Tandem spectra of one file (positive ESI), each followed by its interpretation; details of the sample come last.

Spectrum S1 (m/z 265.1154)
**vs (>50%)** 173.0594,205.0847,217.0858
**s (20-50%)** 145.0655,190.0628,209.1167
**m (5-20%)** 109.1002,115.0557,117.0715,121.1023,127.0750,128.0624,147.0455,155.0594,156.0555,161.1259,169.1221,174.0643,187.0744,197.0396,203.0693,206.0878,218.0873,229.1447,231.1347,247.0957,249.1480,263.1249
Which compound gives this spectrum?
Reads as metal adduct ion. RT = 180 s

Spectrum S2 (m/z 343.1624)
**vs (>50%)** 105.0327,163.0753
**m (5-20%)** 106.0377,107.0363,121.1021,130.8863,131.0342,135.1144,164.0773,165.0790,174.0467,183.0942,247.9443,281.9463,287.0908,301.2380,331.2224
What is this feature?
Tentative composition C19H23N2O4+. This scan alone may not settle the call. RT = 85 s.
Assigned peaks: 105.0327 = C7H5O+; 121.1021 = C9H13+; 131.0342 = C5H7O4+; 135.1144 = C10H15+; 163.0753 = C10H11O2+ (loss of C9H12N2O2)

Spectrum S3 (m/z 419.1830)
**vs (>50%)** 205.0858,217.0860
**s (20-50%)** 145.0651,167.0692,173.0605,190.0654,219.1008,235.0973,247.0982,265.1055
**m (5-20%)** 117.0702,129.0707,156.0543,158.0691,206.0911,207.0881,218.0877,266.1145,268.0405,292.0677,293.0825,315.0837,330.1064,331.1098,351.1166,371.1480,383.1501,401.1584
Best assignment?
Reads as metal adduct ion. RT = 214 s

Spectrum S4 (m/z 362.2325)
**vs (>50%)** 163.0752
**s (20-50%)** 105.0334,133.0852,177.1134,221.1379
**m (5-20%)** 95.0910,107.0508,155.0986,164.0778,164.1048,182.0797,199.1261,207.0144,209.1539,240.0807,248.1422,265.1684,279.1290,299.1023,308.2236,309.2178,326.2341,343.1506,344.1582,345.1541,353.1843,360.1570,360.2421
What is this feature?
Tentative composition C21H32NO4+. RT = 185 s.
Assigned peaks: 105.0334 = C7H5O+; 163.0752 = C10H11O2+ (loss of C11H21NO2); 164.1048 = C10H14NO+ (loss of C11H18O3); 182.0797 = C9H12NO3+ (loss of C12H20O); 209.1539 = C13H21O2+ (loss of C8H11NO2); 248.1422 = C18H18N+ (loss of C3H14O4); 308.2236 = C18H30NO3+ (loss of C3H2O)

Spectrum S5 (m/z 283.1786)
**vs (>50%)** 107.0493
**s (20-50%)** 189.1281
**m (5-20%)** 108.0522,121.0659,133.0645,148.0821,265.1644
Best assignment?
Tentative composition C18H23N2O+. This scan alone may not settle the call. RT = 257 s.
Assigned peaks: 107.0493 = C7H7O+ (loss of C11H16N2); 121.0659 = C8H9O+ (loss of C10H14N2); 133.0645 = C9H9O+ (loss of C9H14N2); 189.1281 = C13H17O+ (loss of C5H6N2)

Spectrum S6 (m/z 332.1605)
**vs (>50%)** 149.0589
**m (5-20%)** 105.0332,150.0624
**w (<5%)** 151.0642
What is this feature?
Tentative composition C16H27ClNO4+. The call may need more than this one scan. RT = 56 s.
Assigned peaks: 105.0332 = C7H5O+; 149.0589 = C9H9O2+ (loss of C7H18ClNO2)
Candidates for C16H23ClO4 [M+NH4]+, with the chance of each: 0.12 O=C(OCCOCCOCCCCCCl)c1ccccc1 (in silico); 0.88 not listed

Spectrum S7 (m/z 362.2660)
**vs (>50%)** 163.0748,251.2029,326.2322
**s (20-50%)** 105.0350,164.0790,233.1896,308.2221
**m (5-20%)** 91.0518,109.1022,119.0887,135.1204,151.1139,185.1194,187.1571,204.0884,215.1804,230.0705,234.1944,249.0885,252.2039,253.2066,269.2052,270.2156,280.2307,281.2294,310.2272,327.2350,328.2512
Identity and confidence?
Tentative composition C22H36NO3+. This scan alone may not settle the call. RT = 192 s

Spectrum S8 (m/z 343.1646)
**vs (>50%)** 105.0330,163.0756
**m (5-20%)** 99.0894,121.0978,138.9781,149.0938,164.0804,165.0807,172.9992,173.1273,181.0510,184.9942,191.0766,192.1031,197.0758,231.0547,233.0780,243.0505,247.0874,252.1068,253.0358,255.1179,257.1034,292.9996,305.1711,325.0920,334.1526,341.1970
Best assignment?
Tentative composition C19H23N2O4+. RT = 140 s.
Assigned peaks: 99.0894 = C5H11N2+; 105.0330 = C7H5O+; 121.0978 = C4H13N2O2+; 149.0938 = C10H13O+ (loss of C9H10N2O3); 163.0756 = C10H11O2+ (loss of C9H12N2O2); 173.1273 = C8H17N2O2+ (loss of C11H6O2); 192.1031 = C11H14NO2+ (loss of C8H9NO2); 233.0780 = C13H13O4+ (loss of C6H10N2); 247.0874 = C16H11N2O+ (loss of C3H12O3)

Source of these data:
Species: Homo sapiens
Mass spectrometer: maXis
Material: skin swab
Dataset: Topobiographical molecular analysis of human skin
